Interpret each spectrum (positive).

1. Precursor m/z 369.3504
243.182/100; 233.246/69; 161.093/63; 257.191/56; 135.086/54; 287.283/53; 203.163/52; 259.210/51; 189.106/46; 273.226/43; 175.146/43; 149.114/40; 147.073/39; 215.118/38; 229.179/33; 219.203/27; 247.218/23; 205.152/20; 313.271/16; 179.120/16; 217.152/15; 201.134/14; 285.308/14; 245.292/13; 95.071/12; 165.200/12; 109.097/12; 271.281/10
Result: Tentative composition C27H45+. A better scan would help confirm this. Much of the strong signal is not assigned to this ion. Retention time: 29.0 min.

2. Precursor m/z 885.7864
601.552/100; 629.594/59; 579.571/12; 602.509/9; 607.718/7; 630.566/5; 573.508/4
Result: Ion C55H106NaO6+, likely [M+Na]+ of C55H106O6; structure open. Likely class: Glycerolipids. A better scan would help confirm this. Retention time: 29.1 min.
Annotated peaks: 579.571 C38H75O3+ | 573.508 C34H69O6+

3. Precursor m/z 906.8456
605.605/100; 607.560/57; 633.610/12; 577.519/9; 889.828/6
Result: Tentative composition C57H112NO6+. Retention time: 29.1 min.

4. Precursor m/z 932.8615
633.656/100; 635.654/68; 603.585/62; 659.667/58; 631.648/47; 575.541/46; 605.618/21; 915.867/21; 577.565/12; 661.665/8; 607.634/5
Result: Tentative composition C59H114NO6+. Retention time: 29.1 min.
Annotated peaks: 659.667 C45H87O2+ | 633.656 C43H85O2+ | 575.541 C38H71O3+

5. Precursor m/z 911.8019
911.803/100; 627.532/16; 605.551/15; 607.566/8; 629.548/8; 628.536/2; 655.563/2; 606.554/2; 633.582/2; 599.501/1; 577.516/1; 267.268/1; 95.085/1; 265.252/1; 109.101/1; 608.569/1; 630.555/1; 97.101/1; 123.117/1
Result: Ion C57H108NaO6+, likely [M+Na]+ of C57H108O6; structure open. Likely class: Glycerolipids. Retention time: 29.1 min.
Annotated peaks: 911.803 precursor | 655.563 C41H76NaO4+ | 627.532 C39H72NaO4+ | 605.551 C39H73O4+ | 599.501 C37H68NaO4+ | 267.268 C18H35O+ | 265.252 C18H33O+ | 109.101 C8H13+ | 95.085 C7H11+

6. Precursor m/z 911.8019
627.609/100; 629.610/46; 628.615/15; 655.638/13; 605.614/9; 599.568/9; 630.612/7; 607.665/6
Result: Ion C57H108NaO6+, likely [M+Na]+ of C57H108O6; structure open. A better scan would help confirm this. Retention time: 29.1 min.
Annotated peaks: 629.610 C39H81O5+ | 627.609 C43H79O2+

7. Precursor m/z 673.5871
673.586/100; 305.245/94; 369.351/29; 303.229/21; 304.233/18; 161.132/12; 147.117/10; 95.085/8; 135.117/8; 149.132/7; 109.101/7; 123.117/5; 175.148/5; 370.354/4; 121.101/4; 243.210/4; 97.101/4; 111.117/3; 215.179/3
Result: Tentatively the lipid CE 18:1 (C45H78O2, [M+Na]+). Retention time: 29.2 min.
Annotated peaks: 673.586 precursor | 369.351 C27H45+ | 305.245 C18H34NaO2+ | 303.229 C18H32NaO2+ | 175.148 C13H19+ | 161.132 C12H17+ | 149.132 C11H17+ | 147.117 C11H15+ | 135.117 C10H15+ | 123.117 C9H15+ | 121.101 C9H13+ | 109.101 C8H13+ | 95.085 C7H11+

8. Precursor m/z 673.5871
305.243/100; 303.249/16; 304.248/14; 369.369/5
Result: Tentative composition C42H77N2O4+. Retention time: 29.2 min.
Annotated peaks: 305.243 C15H33N2O4+ | 304.248 C16H34NO4+

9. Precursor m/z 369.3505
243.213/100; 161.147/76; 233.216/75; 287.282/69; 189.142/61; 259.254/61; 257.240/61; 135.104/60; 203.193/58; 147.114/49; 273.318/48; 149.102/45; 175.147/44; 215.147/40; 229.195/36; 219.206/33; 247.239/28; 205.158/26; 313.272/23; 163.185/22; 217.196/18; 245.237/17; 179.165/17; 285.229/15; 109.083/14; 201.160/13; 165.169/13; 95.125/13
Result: Tentative composition C27H45+. A better scan would help confirm this. Much of the strong signal is not assigned to this ion. Retention time: 29.2 min.

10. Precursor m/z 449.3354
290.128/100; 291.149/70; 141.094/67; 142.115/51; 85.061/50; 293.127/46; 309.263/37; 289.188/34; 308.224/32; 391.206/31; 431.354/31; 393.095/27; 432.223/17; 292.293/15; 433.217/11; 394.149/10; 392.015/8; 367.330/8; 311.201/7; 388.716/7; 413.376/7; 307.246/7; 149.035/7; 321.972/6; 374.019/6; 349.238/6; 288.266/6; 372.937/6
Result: Tentative composition C26H45N2O4+. A better scan would help confirm this. Retention time: 29.2 min.

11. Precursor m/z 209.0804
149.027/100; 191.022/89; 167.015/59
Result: Tentative composition C11H13O4+. Much of the strong signal is not assigned to this ion. Retention time: 29.3 min.

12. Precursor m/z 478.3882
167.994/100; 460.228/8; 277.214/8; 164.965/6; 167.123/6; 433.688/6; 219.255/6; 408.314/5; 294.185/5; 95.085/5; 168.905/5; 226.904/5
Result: Tentative composition C29H52NO4+. A better scan would help confirm this. Retention time: 29.3 min.

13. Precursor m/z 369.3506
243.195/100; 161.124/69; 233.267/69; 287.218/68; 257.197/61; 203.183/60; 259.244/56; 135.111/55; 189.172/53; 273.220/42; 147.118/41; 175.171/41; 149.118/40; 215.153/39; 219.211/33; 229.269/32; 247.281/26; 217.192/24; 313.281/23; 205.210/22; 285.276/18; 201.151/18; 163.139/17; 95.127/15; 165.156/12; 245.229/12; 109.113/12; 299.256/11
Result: Tentative composition C27H45+. A better scan would help confirm this. Much of the strong signal is not assigned to this ion. Retention time: 29.4 min.

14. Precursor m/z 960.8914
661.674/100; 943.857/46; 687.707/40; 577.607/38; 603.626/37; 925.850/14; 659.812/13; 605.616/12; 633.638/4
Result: The ion is C61H118NO6+. A better scan would help confirm this. Retention time: 29.4 min.

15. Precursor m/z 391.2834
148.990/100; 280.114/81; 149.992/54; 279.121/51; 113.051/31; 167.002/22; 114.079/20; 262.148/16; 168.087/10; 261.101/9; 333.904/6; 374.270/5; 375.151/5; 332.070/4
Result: Tentative composition C24H39O4+. A better scan would help confirm this. Much of the strong signal is not assigned to this ion. Retention time: 29.4 min.

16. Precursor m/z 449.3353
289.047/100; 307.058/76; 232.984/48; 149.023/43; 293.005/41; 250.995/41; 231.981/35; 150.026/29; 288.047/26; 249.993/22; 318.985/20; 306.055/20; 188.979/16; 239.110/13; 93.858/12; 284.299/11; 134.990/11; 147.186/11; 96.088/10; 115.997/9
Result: Tentative composition C26H45N2O4+. A better scan would help confirm this. Much of the strong signal is not assigned to this ion. Retention time: 29.4 min.

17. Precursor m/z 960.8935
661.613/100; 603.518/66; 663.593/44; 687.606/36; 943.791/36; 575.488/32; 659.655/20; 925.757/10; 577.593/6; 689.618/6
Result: The ion is C61H118NO6+. Likely class: Glycerolipids. A better scan would help confirm this. Retention time: 29.5 min.
Annotated peaks: 663.593 C42H79O5+ | 661.613 C43H81O4+ | 577.593 C39H77O2+ | 575.488 C36H65NO4+•

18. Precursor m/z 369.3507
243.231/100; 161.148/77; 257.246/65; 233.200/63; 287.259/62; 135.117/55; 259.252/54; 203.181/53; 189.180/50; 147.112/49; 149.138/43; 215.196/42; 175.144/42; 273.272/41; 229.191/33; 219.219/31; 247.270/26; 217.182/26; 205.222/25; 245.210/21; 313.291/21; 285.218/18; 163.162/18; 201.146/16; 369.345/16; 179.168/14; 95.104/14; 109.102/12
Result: Tentative composition C27H45+. A better scan would help confirm this. Much of the strong signal is not assigned to this ion. Retention time: 29.5 min.

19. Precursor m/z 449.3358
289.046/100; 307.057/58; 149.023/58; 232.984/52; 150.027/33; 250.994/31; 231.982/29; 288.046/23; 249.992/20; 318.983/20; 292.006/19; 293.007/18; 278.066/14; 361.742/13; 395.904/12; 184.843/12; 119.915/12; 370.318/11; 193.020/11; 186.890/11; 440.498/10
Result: Tentative composition C26H45N2O4+. A better scan would help confirm this. Much of the strong signal is not assigned to this ion. Retention time: 29.5 min.

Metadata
MS platform: LTQ Velos ETD
Study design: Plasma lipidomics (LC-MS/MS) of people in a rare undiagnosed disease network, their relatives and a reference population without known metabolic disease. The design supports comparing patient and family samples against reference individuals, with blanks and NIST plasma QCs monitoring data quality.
Method: LC-MS/MS lipidomics positive mode
Run type: pooled QC
Data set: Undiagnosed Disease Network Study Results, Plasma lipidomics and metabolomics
